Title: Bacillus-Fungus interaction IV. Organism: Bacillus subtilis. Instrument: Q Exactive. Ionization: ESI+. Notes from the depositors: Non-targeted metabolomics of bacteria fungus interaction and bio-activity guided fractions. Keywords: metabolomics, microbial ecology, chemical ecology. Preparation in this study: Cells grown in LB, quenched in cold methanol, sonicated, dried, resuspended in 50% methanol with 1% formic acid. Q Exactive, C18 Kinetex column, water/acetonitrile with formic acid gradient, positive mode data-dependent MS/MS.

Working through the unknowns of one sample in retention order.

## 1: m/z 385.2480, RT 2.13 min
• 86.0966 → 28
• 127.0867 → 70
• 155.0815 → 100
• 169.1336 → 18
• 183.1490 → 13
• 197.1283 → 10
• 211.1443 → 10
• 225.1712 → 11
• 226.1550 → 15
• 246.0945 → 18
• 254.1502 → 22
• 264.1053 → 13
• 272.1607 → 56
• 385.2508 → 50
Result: Low-mass fragments fit 86.0966 C5H12N+. Often a marker: 86.0966 (leucine or isoleucine immonium); isomers are possible.

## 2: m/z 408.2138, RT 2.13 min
• 86.0966 → 58 [C5H12N+]
• 120.0809 → 100 [C8H10N+]
• 148.0606 → 11 [C5H10NO4+]
• 233.1652 → 53 [C14H21N2O+]
• 261.1602 → 19 [C15H21N2O2+]
• 295.1286 → 16 [C14H19N2O5+]
Result: Likely formula C20H29N3O6 ([M+H]+, ion C20H30N3O6+). Likely class: Polypeptides.
Ranked candidates for C20H29N3O6 [M+H]+: 28% Leu-Phe-Glu, CC(C)CC(N)C(=O)NC(Cc1ccccc1)C(=O)NC(CCC(=O)O)C(=O)O | 17% Ile-Phe-Glu, CCC(C)C(N)C(=O)NC(Cc1ccccc1)C(=O)NC(CCC(=O)O)C(=O)O | 55% none of these

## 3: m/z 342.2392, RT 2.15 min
• 86.0966 → 100 [C5H12N+]
• 110.0713 → 6 [C5H8N3+]
• 116.0707 → 95 [C5H10NO2+]
• 199.1806 → 60 [C11H23N2O+]
• 227.1757 → 21 [C12H23N2O2+]
Result: Tentatively Ile-Ile-Pro, CCC(C)C(N)C(=O)NC(C(=O)N1CCCC1C(=O)O)C(C)CC or a related isomer (C17H31N3O4, [M+H]+). Likely class: Carboxylic acids and derivatives.
Ranked candidates for C17H31N3O4 [M+H]+: 25% Ile-Ile-Pro, CCC(C)C(N)C(=O)NC(C(=O)N1CCCC1C(=O)O)C(C)CC | 8% Ile-Leu-Pro, CCC(C)C(N)C(=O)NC(CC(C)C)C(=O)N1CCCC1C(=O)O | 5% Leu-Ile-Pro, CCC(C)C(NC(=O)C(N)CC(C)C)C(=O)N1CCCC1C(=O)O | 5% Leu-Leu-Pro, CC(C)CC(N)C(=O)NC(CC(C)C)C(=O)N1CCCC1C(=O)O | 57% none of these

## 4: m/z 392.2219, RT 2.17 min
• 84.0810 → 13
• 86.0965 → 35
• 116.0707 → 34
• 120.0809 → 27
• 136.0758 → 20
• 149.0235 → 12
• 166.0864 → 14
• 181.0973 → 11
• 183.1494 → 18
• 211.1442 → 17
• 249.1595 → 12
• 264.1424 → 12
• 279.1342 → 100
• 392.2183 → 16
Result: Formula candidates: C17H34N3O5S+ (84% of fragment height). Low-mass fragments fit 120.0809 C8H10N+, 116.0707 C5H10NO2+, 86.0965 C5H12N+, 84.0810 C5H10N+. Often a marker: 120.0809 (phenylalanine immonium), 86.0965 (leucine or isoleucine immonium); isomers are possible.

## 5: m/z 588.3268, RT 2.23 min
• 84.0447 → 11 [C4H6NO+]
• 86.0966 → 100 [C5H12N+]
• 132.1022 → 29 [C6H14NO2+]
• 171.1496 → 35 [C9H19N2O+]
• 185.1649 → 28 [C10H21N2O+]
• 197.1284 → 11 [C10H17N2O2+]
• 199.1446 → 27 [C10H19N2O2+]
• 213.1602 → 29 [C11H21N2O2+]
• 215.1389 → 37 [C10H19N2O3+]
• 229.1187 → 11 [C10H17N2O4+]
• 241.0822 → 13 [C10H13N2O5+]
• 243.1340 → 55 [C11H19N2O4+]
• 259.0929 → 13 [C10H15N2O6+]
• 356.2192 → 15 [C17H30N3O5+]
Result: Likely formula C26H45N5O10 ([M+H]+, ion C26H46N5O10+). This scan alone may not settle the call.

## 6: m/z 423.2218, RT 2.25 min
• 84.0810 → 8 [C5H10N+]
• 86.0967 → 21 [C5H12N+]
• 120.0809 → 40 [C8H10N+]
• 129.1023 → 9 [C6H13N2O+]
• 143.1180 → 83 [C7H15N2O+]
• 166.0864 → 93 [C9H12NO2+]
• 171.1129 → 44 [C8H15N2O2+]
• 207.1130 → 24 [C11H15N2O2+]
• 235.1075 → 19 [C12H15N2O3+]
• 253.1186 → 100 [C12H17N2O4+]
• 258.1447 → 14 [C11H20N3O4+]
• 405.2130 → 5 [C20H29N4O5+ (loss of H2O)]
Result: Best ion formula, uncertain: C20H31N4O6+. This scan alone may not settle the call.
Ranked candidates for C20H30N4O6 [M+H]+: 8% CC(C)CC(NC(=O)CN)C(=O)NC(CO)C(=O)NC(Cc1ccccc1)C(=O)O (in silico) | 4% CCC(C)C(NC(=O)CN)C(=O)NC(CO)C(=O)NC(Cc1ccccc1)C(=O)O (in silico) | 88% none of these

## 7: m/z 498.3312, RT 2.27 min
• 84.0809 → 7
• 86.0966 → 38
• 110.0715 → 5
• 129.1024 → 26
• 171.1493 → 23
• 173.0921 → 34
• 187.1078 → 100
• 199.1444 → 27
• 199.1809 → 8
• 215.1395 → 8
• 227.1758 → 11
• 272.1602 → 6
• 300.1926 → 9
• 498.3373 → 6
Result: Low-mass fragments fit 173.0921 C7H13N2O3+, 86.0966 C5H12N+, 84.0809 C5H10N+. Often a marker: 86.0966 (leucine or isoleucine immonium); isomers are possible.

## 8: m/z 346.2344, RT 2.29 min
• 86.0966 → 27 [C5H12N+]
• 101.0710 → 13 [C4H9N2O+]
• 142.1228 → 7 [C8H16NO+]
• 143.1179 → 6 [C7H15N2O+]
• 187.1442 → 100 [C9H19N2O2+]
• 215.1393 → 20 [C10H19N2O3+]
Result: Tentatively Thr-Leu-Ile, CCC(C)C(NC(=O)C(CC(C)C)NC(=O)C(N)C(C)O)C(=O)O or a related isomer (C16H31N3O5, [M+H]+). Likely class: Polypeptides.
Ranked candidates for C16H31N3O5 [M+H]+: 13% Thr-Ile-Ile, CCC(C)C(NC(=O)C(NC(=O)C(N)C(C)O)C(C)CC)C(=O)O | 7% Thr-Ile-Leu, CCC(C)C(NC(=O)C(N)C(C)O)C(=O)NC(CC(C)C)C(=O)O | 5% Thr-Leu-Ile, CCC(C)C(NC(=O)C(CC(C)C)NC(=O)C(N)C(C)O)C(=O)O | 75% none of these

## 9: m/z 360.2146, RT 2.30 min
• 86.0966 → 100 [C5H12N+]
• 132.1020 → 13 [C6H14NO2+]
• 183.1129 → 12 [C9H15N2O2+]
• 201.1236 → 48 [C9H17N2O3+]
• 229.1186 → 30 [C10H17N2O4+]
• 229.1529 → 4
• 247.1290 → 20 [C10H19N2O5+]
Result: Tentatively Leu-Asp-Ile, CCC(C)C(NC(=O)C(CC(=O)O)NC(=O)C(N)CC(C)C)C(=O)O or a related isomer (C16H29N3O6, [M+H]+).
Ranked candidates for C16H29N3O6 [M+H]+: 13% Ile-Asp-Ile, CCC(C)C(N)C(=O)NC(CC(=O)O)C(=O)NC(C(=O)O)C(C)CC | 8% Leu-Asp-Ile, CCC(C)C(NC(=O)C(CC(=O)O)NC(=O)C(N)CC(C)C)C(=O)O | 6% Ile-Asp-Leu, CCC(C)C(N)C(=O)NC(CC(=O)O)C(=O)NC(CC(C)C)C(=O)O | 6% Leu-Asp-Leu, CC(C)CC(N)C(=O)NC(CC(=O)O)C(=O)NC(CC(C)C)C(=O)O | 67% none of these

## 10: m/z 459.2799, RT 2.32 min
• 86.0966 → 57 [C5H12N+]
• 102.0550 → 8 [C4H8NO2+]
• 129.0659 → 9 [C5H9N2O2+]
• 169.1339 → 12 [C9H17N2O+]
• 171.1496 → 10 [C9H19N2O+]
• 185.1649 → 14 [C10H21N2O+]
• 197.1287 → 25 [C10H17N2O2+]
• 201.1237 → 14 [C9H17N2O3+]
• 213.1601 → 7 [C11H21N2O2+]
• 215.1393 → 100 [C10H19N2O3+]
• 217.1550 → 29 [C10H21N2O3+]
• 229.1186 → 19 [C10H17N2O4+]
• 231.1704 → 11 [C11H23N2O3+]
• 243.1342 → 34 [C11H19N2O4+]
Result: Likely formula C21H38N4O7 ([M+H]+, ion C21H39N4O7+).

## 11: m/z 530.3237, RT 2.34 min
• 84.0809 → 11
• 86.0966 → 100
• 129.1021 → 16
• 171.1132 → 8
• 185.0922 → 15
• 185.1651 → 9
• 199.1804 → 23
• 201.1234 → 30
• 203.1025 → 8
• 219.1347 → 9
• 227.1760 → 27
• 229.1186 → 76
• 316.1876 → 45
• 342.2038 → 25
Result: Low-mass fragments fit 86.0966 C5H12N+, 84.0809 C5H10N+. Often a marker: 86.0966 (leucine or isoleucine immonium); isomers are possible.

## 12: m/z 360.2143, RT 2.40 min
• 86.0966 → 71 [C5H12N+]
• 132.1020 → 13 [C6H14NO2+]
• 141.1023 → 7 [C7H13N2O+]
• 156.1021 → 5 [C8H14NO2+]
• 183.1129 → 16 [C9H15N2O2+]
• 201.1235 → 100 [C9H17N2O3+]
• 229.1186 → 27 [C10H17N2O4+]
• 247.1291 → 8 [C10H19N2O5+]
Result: Tentatively Leu-Asp-Ile, CCC(C)C(NC(=O)C(CC(=O)O)NC(=O)C(N)CC(C)C)C(=O)O or a related isomer (C16H29N3O6, [M+H]+).
Ranked candidates for C16H29N3O6 [M+H]+: 13% Ile-Asp-Ile, CCC(C)C(N)C(=O)NC(CC(=O)O)C(=O)NC(C(=O)O)C(C)CC | 8% Leu-Asp-Ile, CCC(C)C(NC(=O)C(CC(=O)O)NC(=O)C(N)CC(C)C)C(=O)O | 6% Ile-Asp-Leu, CCC(C)C(N)C(=O)NC(CC(=O)O)C(=O)NC(CC(C)C)C(=O)O | 6% Leu-Asp-Leu, CC(C)CC(N)C(=O)NC(CC(=O)O)C(=O)NC(CC(C)C)C(=O)O | 67% none of these

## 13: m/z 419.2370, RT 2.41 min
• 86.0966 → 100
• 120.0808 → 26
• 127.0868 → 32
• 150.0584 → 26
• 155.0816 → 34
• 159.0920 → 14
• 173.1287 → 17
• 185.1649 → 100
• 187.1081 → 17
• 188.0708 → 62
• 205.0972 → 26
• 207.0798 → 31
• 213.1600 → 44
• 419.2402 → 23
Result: Formula candidates: C23H35N2O3S+ (94% of fragment height). Low-mass fragments fit 159.0920 C10H11N2+, 120.0808 C8H10N+, 86.0966 C5H12N+. Often a marker: 120.0808 (phenylalanine immonium), 86.0966 (leucine or isoleucine immonium); isomers are possible.

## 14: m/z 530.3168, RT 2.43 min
• 84.0810 → 15 [C5H10N+]
• 86.0966 → 100 [C5H12N+]
• 129.1024 → 42 [C6H13N2O+]
• 130.1058 → 11
• 183.1495 → 15 [C10H19N2O+]
• 185.0921 → 12 [C8H13N2O3+]
• 185.1650 → 24 [C10H21N2O+]
• 186.1237 → 26 [C8H16N3O2+]
• 187.1277 → 11
• 201.1237 → 11 [C9H17N2O3+]
• 213.1597 → 16 [C11H21N2O2+]
• 217.1191 → 28 [C9H17N2O4+]
• 316.1886 → 35
• 342.2401 → 12 [C17H32N3O4+]
Result: Likely formula C24H43N5O8 ([M+H]+, ion C24H44N5O8+). Likely class: Polypeptides. This scan alone may not settle the call.

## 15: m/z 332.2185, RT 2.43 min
• 86.0966 → 57 [C5H12N+]
• 87.0554 → 7 [C3H7N2O+]
• 128.1071 → 4 [C7H14NO+]
• 132.1021 → 10 [C6H14NO2+]
• 149.0600 → 9 [C9H9O2+]
• 173.1287 → 100 [C8H17N2O2+]
• 201.1235 → 29 [C9H17N2O3+]
• 219.1343 → 13 [C9H19N2O4+]
Result: Tentatively Leu-Ser-Ile, CCC(C)C(NC(=O)C(CO)NC(=O)C(N)CC(C)C)C(=O)O or a related isomer (C15H29N3O5, [M+H]+).
Ranked candidates for C15H29N3O5 [M+H]+: 11% Ile-Ser-Ile, CCC(C)C(N)C(=O)NC(CO)C(=O)NC(C(=O)O)C(C)CC | 6% Leu-Ser-Leu, CC(C)CC(N)C(=O)NC(CO)C(=O)NC(CC(C)C)C(=O)O | 4% Ile-Ser-Leu, CCC(C)C(N)C(=O)NC(CO)C(=O)NC(CC(C)C)C(=O)O | 4% Leu-Ser-Ile, CCC(C)C(NC(=O)C(CO)NC(=O)C(N)CC(C)C)C(=O)O | 75% none of these

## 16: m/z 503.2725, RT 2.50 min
• 84.0446 → 23 [C4H6NO+]
• 86.0966 → 76 [C5H12N+]
• 102.0551 → 42 [C4H8NO2+]
• 129.0660 → 25 [C5H9N2O2+]
• 132.1021 → 19 [C6H14NO2+]
• 162.0764 → 5 [C6H12NO4+]
• 197.1286 → 100 [C10H17N2O2+]
• 201.1238 → 7 [C9H17N2O3+]
• 215.1393 → 58 [C10H19N2O3+]
• 225.1237 → 26 [C11H17N2O3+]
• 243.1341 → 79 [C11H19N2O4+]
• 261.1441 → 10 [C11H21N2O5+]
• 354.1667 → 7 [C16H24N3O6+]
• 372.1780 → 6 [C16H26N3O7+]
Result: Tentatively CC(C)CC(N)C(=O)NC(CCC(=O)O)C(=O)NC(CCC(=O)O)C(=O)NC(CC(C)C)C(=O)O or a related isomer (C22H38N4O9, [M+H]+). Likely class: Polypeptides.
Ranked candidates for C22H38N4O9 [M+H]+: 34% CC(C)CC(N)C(=O)NC(CCC(=O)O)C(=O)NC(CCC(=O)O)C(=O)NC(CC(C)C)C(=O)O | 66% none of these

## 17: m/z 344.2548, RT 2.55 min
• 86.0966 → 100 [C5H12N+]
• 132.1019 → 5 [C6H14NO2+]
• 185.1650 → 97 [C10H21N2O+]
• 213.1598 → 40 [C11H21N2O2+]
• 231.1705 → 4 [C11H23N2O3+]
• 245.1861 → 11 [C12H25N2O3+ (loss of C5H9NO)]
Result: Tentatively Val-Leu-Ile, CCC(C)C(NC(=O)C(CC(C)C)NC(=O)C(N)C(C)C)C(=O)O or a related isomer (C17H33N3O4, [M+H]+). Likely class: Polypeptides.

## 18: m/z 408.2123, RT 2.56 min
• 84.0445 → 6 [C4H6NO+]
• 86.0966 → 100 [C5H12N+]
• 102.0550 → 8 [C4H8NO2+]
• 120.0809 → 20 [C8H10N+]
• 166.0865 → 15 [C9H12NO2+]
• 215.1393 → 48 [C10H19N2O3+]
• 231.1131 → 15 [C13H15N2O2+]
• 243.1340 → 34 [C11H19N2O4+]
• 277.1183 → 21 [C14H17N2O4+]
Result: Tentatively Ile-Glu-Phe, CCC(C)C(N)C(=O)NC(CCC(=O)O)C(=O)NC(Cc1ccccc1)C(=O)O or a related isomer (C20H29N3O6, [M+H]+).
Ranked candidates for C20H29N3O6 [M+H]+: 34% Ile-Glu-Phe, CCC(C)C(N)C(=O)NC(CCC(=O)O)C(=O)NC(Cc1ccccc1)C(=O)O | 9% Leu-Glu-Phe, CC(C)CC(N)C(=O)NC(CCC(=O)O)C(=O)NC(Cc1ccccc1)C(=O)O | 4% Glu-Ile-Phe, CCC(C)C(NC(=O)C(N)CCC(=O)O)C(=O)NC(Cc1ccccc1)C(=O)O | 53% none of these

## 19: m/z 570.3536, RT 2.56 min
• 86.0966 → 54 [C5H12N+]
• 169.1334 → 16 [C9H17N2O+]
• 183.1495 → 16 [C10H19N2O+]
• 185.1650 → 28 [C10H21N2O+]
• 197.1286 → 10 [C10H17N2O2+]
• 211.1446 → 25 [C11H19N2O2+]
• 213.1602 → 23 [C11H21N2O2+]
• 231.0974 → 11 [C9H15N2O5+]
• 244.1292 → 19 [C10H18N3O4+]
• 245.1130 → 100 [C10H17N2O5+]
• 259.1286 → 13 [C11H19N2O5+]
• 310.2125 → 18 [C16H28N3O3+]
• 358.1997 → 13
• 457.2643 → 9 [C21H37N4O7+]
Result: Best ion formula, uncertain: C27H48N5O8+. The call may need more than this one scan.

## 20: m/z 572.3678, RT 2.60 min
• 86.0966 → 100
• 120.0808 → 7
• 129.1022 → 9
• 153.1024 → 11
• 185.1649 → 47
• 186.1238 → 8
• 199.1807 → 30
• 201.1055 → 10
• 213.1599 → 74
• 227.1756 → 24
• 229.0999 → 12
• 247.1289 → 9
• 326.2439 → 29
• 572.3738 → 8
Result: Low-mass fragments fit 120.0808 C8H10N+, 86.0966 C5H12N+. Often a marker: 86.0966 (leucine or isoleucine immonium); isomers are possible.

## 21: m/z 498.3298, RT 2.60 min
• 86.0967 → 25 [C5H12N+]
• 127.0866 → 9 [C6H11N2O+]
• 143.1178 → 6 [C7H15N2O+]
• 155.0816 → 26 [C7H11N2O2+]
• 169.1337 → 8 [C9H17N2O+]
• 171.1134 → 5 [C8H15N2O2+]
• 185.1661 → 5 [C10H21N2O+]
• 189.1234 → 6 [C8H17N2O3+]
• 197.1285 → 7 [C10H17N2O2+]
• 229.1542 → 11 [C11H21N2O3+]
• 286.1764 → 100 [C13H24N3O4+]
• 328.2233 → 7 [C16H30N3O4+]
• 498.3369 → 11
Result: Best ion formula, uncertain: C24H44N5O6+.

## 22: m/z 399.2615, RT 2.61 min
• 86.0966 → 76 [C5H12N+]
• 116.0707 → 21 [C5H10NO2+]
• 129.1023 → 6 [C6H13N2O+]
• 143.1180 → 29 [C7H15N2O+]
• 171.1128 → 14 [C8H15N2O2+]
• 201.1233 → 4 [C9H17N2O3+]
• 229.1550 → 100 [C11H21N2O3+]
• 284.1965 → 6 [C14H26N3O3+]
Result: Tentatively Ile-Gly-Leu-Pro, CCC(C)C(N)C(=O)NCC(=O)NC(CC(C)C)C(=O)N1CCCC1C(=O)O or a related isomer (C19H34N4O5, [M+H]+).

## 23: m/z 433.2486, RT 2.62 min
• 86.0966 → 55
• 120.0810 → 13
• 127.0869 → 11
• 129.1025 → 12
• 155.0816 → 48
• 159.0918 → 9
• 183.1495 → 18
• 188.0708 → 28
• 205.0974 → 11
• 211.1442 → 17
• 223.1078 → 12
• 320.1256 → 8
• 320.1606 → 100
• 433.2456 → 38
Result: Low-mass fragments fit 159.0918 C10H11N2+, 120.0810 C8H10N+, 86.0966 C5H12N+. Often a marker: 86.0966 (leucine or isoleucine immonium); isomers are possible.

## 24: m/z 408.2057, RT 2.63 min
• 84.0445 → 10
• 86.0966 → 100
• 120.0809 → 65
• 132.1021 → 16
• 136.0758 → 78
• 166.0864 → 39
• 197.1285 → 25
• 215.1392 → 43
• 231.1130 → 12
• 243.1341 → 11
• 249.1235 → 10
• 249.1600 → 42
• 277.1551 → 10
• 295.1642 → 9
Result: Formula candidates: C20H31N3O4P+ (100% of fragment height). Low-mass fragments fit 120.0809 C8H10N+, 86.0966 C5H12N+, 84.0445 C4H6NO+. Often a marker: 120.0809 (phenylalanine immonium), 86.0966 (leucine or isoleucine immonium); isomers are possible.

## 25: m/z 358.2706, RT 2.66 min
• 86.0966 → 100 [C5H12N+]
• 199.1805 → 52 [C11H23N2O+]
• 227.1756 → 17 [C12H23N2O2+]
• 245.1862 → 6 [C12H25N2O3+]
Result: Likely formula C18H35N3O4 ([M+H]+, ion C18H36N3O4+).
Ranked candidates for C18H35N3O4 [M+H]+: 15% Leu-leu-leu, CC(C)CC(N)C(=O)NC(CC(C)C)C(=O)NC(CC(C)C)C(=O)O | 4% Ile-Ile-Ile, CCC(C)C(N)C(=O)NC(C(=O)NC(C(=O)O)C(C)CC)C(C)CC | 81% none of these

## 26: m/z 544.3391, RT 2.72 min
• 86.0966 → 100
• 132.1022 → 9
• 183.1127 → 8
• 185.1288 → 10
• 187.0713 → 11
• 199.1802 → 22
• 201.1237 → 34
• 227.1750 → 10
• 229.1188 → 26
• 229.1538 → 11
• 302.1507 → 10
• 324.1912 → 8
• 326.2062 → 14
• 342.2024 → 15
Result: Formula candidates: C30H46N3O6+ (97% of fragment height). Low-mass fragments fit 86.0966 C5H12N+. Often a marker: 86.0966 (leucine or isoleucine immonium); isomers are possible.

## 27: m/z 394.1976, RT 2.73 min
• 86.0966 → 32 [C5H12N+]
• 120.0809 → 28 [C8H10N+]
• 141.1023 → 7 [C7H13N2O+]
• 156.1024 → 5 [C8H14NO2+]
• 166.0864 → 17 [C9H12NO2+]
• 180.1020 → 7 [C10H14NO2+]
• 183.1129 → 9 [C9H15N2O2+]
• 187.1077 → 7 [C8H15N2O3+]
• 201.1235 → 100 [C9H17N2O3+]
• 229.1187 → 13 [C10H17N2O4+]
Result: Tentatively Asp-Ile-Phe, CCC(C)C(NC(=O)C(N)CC(=O)O)C(=O)NC(Cc1ccccc1)C(=O)O or a related isomer (C19H27N3O6, [M+H]+). Likely class: Polypeptides.
Ranked candidates for C19H27N3O6 [M+H]+: 52% Asp-Ile-Phe, CCC(C)C(NC(=O)C(N)CC(=O)O)C(=O)NC(Cc1ccccc1)C(=O)O | 7% Asp-Leu-Phe, CC(C)CC(NC(=O)C(N)CC(=O)O)C(=O)NC(Cc1ccccc1)C(=O)O | 41% none of these

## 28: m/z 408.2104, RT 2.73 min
• 84.0446 → 4 [C4H6NO+]
• 86.0966 → 15 [C5H12N+]
• 102.0550 → 10 [C4H8NO2+]
• 120.0809 → 100 [C8H10N+]
• 132.1020 → 8 [C6H14NO2+]
• 136.0758 → 15 [C8H10NO+]
• 186.0915 → 12 [C12H12NO+]
• 197.1286 → 9 [C10H17N2O2+]
• 243.1342 → 14 [C11H19N2O4+]
• 249.1236 → 50 [C13H17N2O3+]
• 249.1602 → 8 [C14H21N2O2+]
• 277.1186 → 27 [C14H17N2O4+]
Result: Likely formula C20H29N3O6 ([M+H]+, ion C20H30N3O6+). Likely class: Polypeptides.
Ranked candidates for C20H29N3O6 [M+H]+: 30% Phe-Glu-Leu, CC(C)CC(NC(=O)C(CCC(=O)O)NC(=O)C(N)Cc1ccccc1)C(=O)O | 14% Phe-Glu-Ile, CCC(C)C(NC(=O)C(CCC(=O)O)NC(=O)C(N)Cc1ccccc1)C(=O)O | 56% none of these

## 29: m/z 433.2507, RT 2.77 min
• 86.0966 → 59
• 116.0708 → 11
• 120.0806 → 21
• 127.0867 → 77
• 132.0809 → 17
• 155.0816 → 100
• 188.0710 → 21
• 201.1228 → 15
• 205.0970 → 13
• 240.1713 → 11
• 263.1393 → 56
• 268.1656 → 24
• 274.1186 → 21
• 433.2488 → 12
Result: Formula candidates: C24H37N2O3S+ (90% of fragment height). Low-mass fragments fit 132.0809 C9H10N+, 120.0806 C8H10N+, 116.0708 C5H10NO2+, 86.0966 C5H12N+. Often a marker: 120.0806 (phenylalanine immonium), 86.0966 (leucine or isoleucine immonium); isomers are possible.
